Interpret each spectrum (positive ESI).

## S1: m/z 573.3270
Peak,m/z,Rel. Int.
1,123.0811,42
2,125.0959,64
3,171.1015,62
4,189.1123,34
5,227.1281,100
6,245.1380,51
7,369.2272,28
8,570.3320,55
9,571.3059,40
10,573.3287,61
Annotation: By mass alone: 123.0811 C8H11O+. Formula: undetermined. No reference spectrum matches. RT 6.2 min.

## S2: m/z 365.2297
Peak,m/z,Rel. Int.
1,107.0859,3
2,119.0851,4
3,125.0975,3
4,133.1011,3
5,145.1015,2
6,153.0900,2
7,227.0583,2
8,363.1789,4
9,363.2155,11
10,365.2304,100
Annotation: By mass alone: 145.1015 C11H13+, 133.1011 C10H13+, 119.0851 C9H11+, 107.0859 C8H11+. Formula: undetermined. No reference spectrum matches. RT 6.2 min.

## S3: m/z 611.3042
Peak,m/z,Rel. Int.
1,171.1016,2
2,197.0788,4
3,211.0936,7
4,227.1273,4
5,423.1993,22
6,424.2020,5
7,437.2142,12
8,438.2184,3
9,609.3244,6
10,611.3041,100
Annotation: Ion formula probably C29H48NaO12+. RT 6.2 min.
Fragment ions: 171.1016: C9H15O3+; 197.0788: C8H14NaO4+; 211.0936: C9H16NaO4+; 227.1273: C12H19O4+; 611.3041: C29H48NaO12+ precursor

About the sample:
Species: Homo sapiens
Mass spectrometer: maXis
Study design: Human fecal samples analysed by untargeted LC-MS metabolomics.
Preparation in this study: C18 reversed-phase UPLC coupled to Bruker Daltonics maXis Impact QTOF mass spectrometer.
This injection: material: feces; method: C18 reversed-phase UPLC, Bruker maXis Impact QTOF
Dataset: ONR - Human- QTOF
